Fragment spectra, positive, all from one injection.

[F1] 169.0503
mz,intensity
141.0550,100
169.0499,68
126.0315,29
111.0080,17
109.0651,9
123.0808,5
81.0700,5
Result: [M+H]+ of C8H8O4; best candidate, uncertain: 2,6-Dimethoxyquinone, COC1=CC(=O)C=C(OC)C1=O. Confidence 0.69. Eluted at 3.5 min.
Structure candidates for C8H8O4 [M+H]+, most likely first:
2,6-Dimethoxyquinone, COC1=CC(=O)C=C(OC)C1=O, p=0.69
2,5-Dimethoxy-1,4-benzoquinone, COC1=CC(=O)C(OC)=CC1=O, p=0.08
4,5-dimethoxycyclohexa-3,5-diene-1,2-dione, COC1=CC(=O)C(=O)C=C1OC, p=0.07
3,5-dimethoxycyclohexa-3,5-diene-1,2-dione, COC1=CC(=O)C(=O)C(OC)=C1, p=0.03
other, p=0.13
Peaks:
81.0700: C6H9+ loss of C2O4
111.0080: C5H3O3+ loss of C3H6O
126.0315: C6H6O3+•
141.0550: C7H9O3+ loss of CO
169.0499: C8H9O4+ precursor

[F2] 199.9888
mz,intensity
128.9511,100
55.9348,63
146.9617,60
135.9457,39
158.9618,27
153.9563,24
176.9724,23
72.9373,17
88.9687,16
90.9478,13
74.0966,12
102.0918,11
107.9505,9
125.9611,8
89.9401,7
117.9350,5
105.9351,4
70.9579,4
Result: Reads as inorganic or metal-containing ion. Confidence 0.80. Eluted at 3.5 min.

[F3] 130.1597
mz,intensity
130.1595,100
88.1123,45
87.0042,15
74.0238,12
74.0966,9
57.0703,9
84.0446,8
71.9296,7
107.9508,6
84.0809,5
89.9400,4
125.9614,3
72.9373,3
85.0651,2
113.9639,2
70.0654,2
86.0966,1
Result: Tentative composition C8H20N+. Confidence 0.78. Eluted at 3.6 min.
Peaks:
57.0703: C4H9+ loss of C4H11N
74.0966: C4H12N+ loss of C4H8
88.1123: C5H14N+ loss of C3H6
130.1595: C8H20N+ precursor

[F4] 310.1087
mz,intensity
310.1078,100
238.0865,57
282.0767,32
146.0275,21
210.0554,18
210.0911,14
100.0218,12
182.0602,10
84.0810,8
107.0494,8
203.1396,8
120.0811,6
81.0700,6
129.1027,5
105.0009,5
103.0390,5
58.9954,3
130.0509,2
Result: Tentative composition C18H16NO4+. This scan alone may not settle the call. Confidence 0.69. Eluted at 3.6 min.
Peaks:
81.0700: C6H9+
103.0390: C4H7O3+
107.0494: C7H7O+
120.0811: C8H10N+ loss of C10H6O4
130.0509: C5H8NO3+ loss of C13H8O
182.0602: C12H8NO+ loss of C6H8O3
210.0554: C13H8NO2+ loss of C5H8O2
210.0911: C14H12NO+ loss of C4H4O3
238.0865: C15H12NO2+ loss of C3H4O2
282.0767: C16H12NO4+ loss of C2H4
310.1078: C18H16NO4+ precursor

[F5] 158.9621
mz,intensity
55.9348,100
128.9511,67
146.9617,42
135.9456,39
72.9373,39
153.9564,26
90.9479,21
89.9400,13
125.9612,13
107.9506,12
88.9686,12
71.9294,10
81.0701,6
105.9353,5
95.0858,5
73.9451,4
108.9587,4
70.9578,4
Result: Reads as inorganic or metal-containing ion. Confidence 0.80. Eluted at 3.6 min.

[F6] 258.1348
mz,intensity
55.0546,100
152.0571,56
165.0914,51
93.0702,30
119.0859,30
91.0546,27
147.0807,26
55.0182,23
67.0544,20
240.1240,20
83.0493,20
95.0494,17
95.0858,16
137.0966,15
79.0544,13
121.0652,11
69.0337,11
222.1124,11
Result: Tentatively the lipid FA 10:2;O2 amide of glycine (C12H19NO5, [M+H]+). Confidence 0.51. Eluted at 3.6 min.
Peaks:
55.0182: C3H3O+
55.0546: C4H7+
67.0544: C5H7+ loss of C7H13NO5
69.0337: C4H5O+ loss of C8H15NO4
79.0544: C6H7+ loss of C6H13NO5
83.0493: C5H7O+ loss of C7H13NO4
91.0546: C7H7+ loss of C5H13NO5
93.0702: C7H9+ loss of C5H11NO5
95.0494: C6H7O+ loss of C6H13NO4
95.0858: C7H11+ loss of C5H9NO5
119.0859: C9H11+ loss of C3H9NO5
121.0652: C8H9O+ loss of C4H11NO4
137.0966: C9H13O+ loss of C3H7NO4
147.0807: C10H11O+ loss of C2H9NO4
165.0914: C10H13O2+ loss of C2H7NO3
222.1124: C12H16NO3+ loss of 2 H2O
240.1240: C12H18NO4+ loss of H2O

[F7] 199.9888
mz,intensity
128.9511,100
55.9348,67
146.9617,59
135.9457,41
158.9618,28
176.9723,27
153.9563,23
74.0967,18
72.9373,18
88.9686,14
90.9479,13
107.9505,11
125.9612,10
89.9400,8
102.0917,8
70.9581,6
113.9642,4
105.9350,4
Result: Reads as inorganic or metal-containing ion. Confidence 0.80. Eluted at 3.6 min.

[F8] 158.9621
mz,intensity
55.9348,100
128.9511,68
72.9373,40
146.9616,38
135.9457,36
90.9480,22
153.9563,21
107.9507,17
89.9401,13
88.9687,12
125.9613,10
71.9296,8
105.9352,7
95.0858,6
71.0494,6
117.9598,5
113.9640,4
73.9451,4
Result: Reads as inorganic or metal-containing ion. Confidence 0.80. Eluted at 3.6 min.

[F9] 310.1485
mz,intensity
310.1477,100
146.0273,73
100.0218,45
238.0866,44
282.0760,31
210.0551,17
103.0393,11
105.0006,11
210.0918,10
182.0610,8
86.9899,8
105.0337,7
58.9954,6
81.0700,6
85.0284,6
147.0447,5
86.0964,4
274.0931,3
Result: Small ions: 103.0393 C4H7O3+, 86.0964 C5H12N+, 85.0284 C4H5O2+, 81.0700 C6H9+. Formula: undetermined. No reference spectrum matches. Eluted at 3.6 min.

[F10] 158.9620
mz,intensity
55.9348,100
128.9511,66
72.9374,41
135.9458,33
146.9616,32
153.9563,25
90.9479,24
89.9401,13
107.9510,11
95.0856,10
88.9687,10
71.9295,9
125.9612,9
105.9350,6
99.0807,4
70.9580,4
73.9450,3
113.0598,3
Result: Reads as inorganic or metal-containing ion. Confidence 0.80. Eluted at 3.7 min.

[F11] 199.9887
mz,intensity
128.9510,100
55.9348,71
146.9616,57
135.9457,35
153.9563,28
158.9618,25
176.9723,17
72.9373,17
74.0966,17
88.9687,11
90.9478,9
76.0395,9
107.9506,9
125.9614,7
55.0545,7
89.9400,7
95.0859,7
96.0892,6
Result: Reads as inorganic or metal-containing ion. Confidence 0.80. Eluted at 3.7 min.

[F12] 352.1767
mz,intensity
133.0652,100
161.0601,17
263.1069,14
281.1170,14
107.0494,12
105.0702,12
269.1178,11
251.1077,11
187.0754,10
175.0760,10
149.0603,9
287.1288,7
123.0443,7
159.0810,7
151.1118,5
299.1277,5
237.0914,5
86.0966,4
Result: Ion C18H26NO6+, likely [M+NH4]+ of C18H22O6; structure open. Confidence 0.87. Eluted at 3.7 min.
Peaks:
105.0702: C8H9+
107.0494: C7H7O+
123.0443: C7H7O2+
133.0652: C9H9O+
149.0603: C9H9O2+
151.1118: C10H15O+
159.0810: C11H11O+ loss of C7H15NO5
161.0601: C10H9O2+ loss of C8H17NO4
175.0760: C11H11O2+ loss of C7H15NO4
187.0754: C12H11O2+ loss of C6H15NO4
237.0914: C16H13O2+ loss of C2H13NO4
251.1077: C17H15O2+ loss of CH11NO4
263.1069: C18H15O2+ loss of H11NO4
269.1178: C17H17O3+ loss of CH9NO3
281.1170: C18H17O3+ loss of H9NO3
287.1288: C17H19O4+ loss of CH7NO2
299.1277: C18H19O4+ loss of 2 H2O + NH3

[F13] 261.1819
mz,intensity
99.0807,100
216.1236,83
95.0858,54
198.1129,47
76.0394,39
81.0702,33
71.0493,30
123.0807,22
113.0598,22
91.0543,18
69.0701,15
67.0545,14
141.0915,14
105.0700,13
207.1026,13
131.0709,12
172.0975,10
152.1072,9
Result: Tentative composition C12H25N2O4+. Confidence 0.57. Eluted at 3.7 min.
Peaks:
67.0545: C5H7+ loss of C7H18N2O4
69.0701: C5H9+ loss of C7H16N2O4
71.0493: C4H7O+ loss of C8H18N2O3
76.0394: C2H6NO2+ loss of C10H19NO2
81.0702: C6H9+ loss of C6H16N2O4
91.0543: C7H7+ loss of C5H18N2O4
95.0858: C7H11+ loss of C5H14N2O4
99.0807: C6H11O+ loss of C6H14N2O3
105.0700: C8H9+ loss of C4H16N2O4
113.0598: C6H9O2+ loss of C6H16N2O2
123.0807: C8H11O+ loss of C4H14N2O3
131.0709: C6H11O3+ loss of C6H14N2O
141.0915: C8H13O2+ loss of C4H12N2O2
152.1072: C9H14NO+ loss of C3H11NO3
172.0975: C8H14NO3+ loss of C4H11NO
198.1129: C10H16NO3+ loss of C2H9NO
216.1236: C10H18NO4+ loss of C2H7N

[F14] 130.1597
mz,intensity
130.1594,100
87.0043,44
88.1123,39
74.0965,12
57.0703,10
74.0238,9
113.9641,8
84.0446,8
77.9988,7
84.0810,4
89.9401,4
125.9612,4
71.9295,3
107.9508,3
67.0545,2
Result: Composition C8H20N+; not identified further. Eluted at 3.8 min.

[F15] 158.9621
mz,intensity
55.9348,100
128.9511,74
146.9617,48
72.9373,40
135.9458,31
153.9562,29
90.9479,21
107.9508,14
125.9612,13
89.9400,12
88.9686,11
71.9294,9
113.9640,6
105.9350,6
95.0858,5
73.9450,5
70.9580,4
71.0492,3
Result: Reads as inorganic or metal-containing ion. Confidence 0.80. Eluted at 3.8 min.

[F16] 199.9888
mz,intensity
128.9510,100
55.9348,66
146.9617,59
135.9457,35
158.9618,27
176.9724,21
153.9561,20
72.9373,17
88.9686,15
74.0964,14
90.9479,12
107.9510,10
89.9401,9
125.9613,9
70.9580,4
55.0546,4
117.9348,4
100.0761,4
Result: Reads as inorganic or metal-containing ion. Confidence 0.80. Eluted at 3.8 min.

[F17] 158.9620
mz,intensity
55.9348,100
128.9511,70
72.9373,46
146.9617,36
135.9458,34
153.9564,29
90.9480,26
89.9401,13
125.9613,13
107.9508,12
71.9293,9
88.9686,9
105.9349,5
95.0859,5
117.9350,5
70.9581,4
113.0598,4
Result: Reads as inorganic or metal-containing ion. Confidence 0.80. Eluted at 3.8 min.

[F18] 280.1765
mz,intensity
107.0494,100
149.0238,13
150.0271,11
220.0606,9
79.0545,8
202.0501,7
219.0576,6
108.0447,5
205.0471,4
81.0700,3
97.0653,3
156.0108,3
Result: Tentative formulas, best first: C12H26NO6+ 0.55. Under C12H26NO6+: assigned ions: 107.0494 C7H7O+, 79.0545 C6H7+. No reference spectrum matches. Eluted at 3.8 min.

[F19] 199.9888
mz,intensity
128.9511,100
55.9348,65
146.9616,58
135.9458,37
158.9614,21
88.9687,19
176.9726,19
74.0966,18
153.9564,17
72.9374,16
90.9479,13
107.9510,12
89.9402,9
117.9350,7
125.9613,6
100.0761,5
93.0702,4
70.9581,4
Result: Reads as inorganic or metal-containing ion. Confidence 0.80. Eluted at 3.9 min.

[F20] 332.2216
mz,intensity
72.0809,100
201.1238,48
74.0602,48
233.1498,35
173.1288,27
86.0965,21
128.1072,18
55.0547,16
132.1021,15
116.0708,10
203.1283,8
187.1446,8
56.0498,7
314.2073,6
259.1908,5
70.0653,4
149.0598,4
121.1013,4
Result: Small ions: 132.1021 C6H14NO2+, 128.1072 C7H14NO+, 116.0708 C5H10NO2+, 86.0965 C5H12N+, 74.0602 C3H8NO+, 72.0809 C4H10N+, 56.0498 C3H6N+, 55.0547 C4H7+. Formula: undetermined. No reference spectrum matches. Eluted at 3.9 min.

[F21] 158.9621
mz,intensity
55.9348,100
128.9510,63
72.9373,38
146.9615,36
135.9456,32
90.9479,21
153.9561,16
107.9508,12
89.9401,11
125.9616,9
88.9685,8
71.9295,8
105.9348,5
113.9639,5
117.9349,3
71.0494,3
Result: Reads as inorganic or metal-containing ion. Confidence 0.80. Eluted at 3.9 min.

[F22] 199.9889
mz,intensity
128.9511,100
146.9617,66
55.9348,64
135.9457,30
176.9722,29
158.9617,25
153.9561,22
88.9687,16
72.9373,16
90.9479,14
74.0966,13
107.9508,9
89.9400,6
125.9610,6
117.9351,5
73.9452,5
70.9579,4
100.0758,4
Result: Reads as inorganic or metal-containing ion. Confidence 0.80. Eluted at 3.9 min.

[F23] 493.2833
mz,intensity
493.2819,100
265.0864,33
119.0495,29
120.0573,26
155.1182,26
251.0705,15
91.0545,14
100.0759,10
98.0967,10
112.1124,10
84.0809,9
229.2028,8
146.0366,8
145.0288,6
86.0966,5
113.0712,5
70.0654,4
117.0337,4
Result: Ion C28H37N4O4+, likely [M+H]+ of C28H36N4O4; structure open. Confidence 0.77. Eluted at 3.9 min.
Structure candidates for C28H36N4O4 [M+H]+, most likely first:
O=C1C2c3cc(ccc3OC2c2ccc(O)cc2)C2CC(O)=NCCCN1CCCCNCCCN2, p=0.24
O=C1CC2NCCCNCCCCN(CCCN1)C(=O)C=Cc1ccc(O)c(c1)Oc1ccc2cc1, p=0.20
O=C1CC2NCCCNCCCCN(CCCN1)C(=O)C1c3c(cccc32)OC1c1ccc(O)cc1, p=0.06
O=C1CC2NCCCCNCCCN(CCCN1)C(=O)C1c3cc2ccc3OC1c1ccc(O)cc1, p=0.03
other, p=0.47
Peaks:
70.0654: C4H8N+
84.0809: C5H10N+
86.0966: C5H12N+
91.0545: C7H7+
98.0967: C6H12N+
100.0759: C5H10NO+
112.1124: C7H14N+
113.0712: C5H9N2O+
117.0337: C8H5O+
119.0495: C8H7O+
120.0573: C8H8O+•
145.0288: C9H5O2+
146.0366: C9H6O2+•
155.1182: C8H15N2O+
229.2028: C11H25N4O+
251.0705: C16H11O3+
265.0864: C17H13O3+
493.2819: C28H37N4O4+ precursor

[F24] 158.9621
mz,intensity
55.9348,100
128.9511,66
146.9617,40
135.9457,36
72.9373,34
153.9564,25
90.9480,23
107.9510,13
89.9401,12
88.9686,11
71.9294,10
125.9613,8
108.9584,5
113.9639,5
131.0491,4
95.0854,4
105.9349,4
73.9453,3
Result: Reads as inorganic or metal-containing ion. Confidence 0.80. Eluted at 3.9 min.

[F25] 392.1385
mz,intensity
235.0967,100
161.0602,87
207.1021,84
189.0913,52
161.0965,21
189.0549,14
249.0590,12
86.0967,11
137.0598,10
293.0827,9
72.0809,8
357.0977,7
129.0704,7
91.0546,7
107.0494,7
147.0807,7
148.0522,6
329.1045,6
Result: Tentative composition C16H26NO8S+. Confidence 0.69. Eluted at 4.0 min.
Peaks:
91.0546: C7H7+
107.0494: C7H7O+
129.0704: C10H9+
137.0598: C8H9O2+
147.0807: C10H11O+
161.0602: C10H9O2+
161.0965: C11H13O+
189.0549: C11H9O3+
189.0913: C12H13O2+
207.1021: C12H15O3+ loss of C4H11NO5S
235.0967: C13H15O4+ loss of C3H11NO4S
249.0590: C13H13O3S+ loss of C3H13NO5

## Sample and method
Organism or sample type: Mus musculus
Instrument: Q Exactive
Study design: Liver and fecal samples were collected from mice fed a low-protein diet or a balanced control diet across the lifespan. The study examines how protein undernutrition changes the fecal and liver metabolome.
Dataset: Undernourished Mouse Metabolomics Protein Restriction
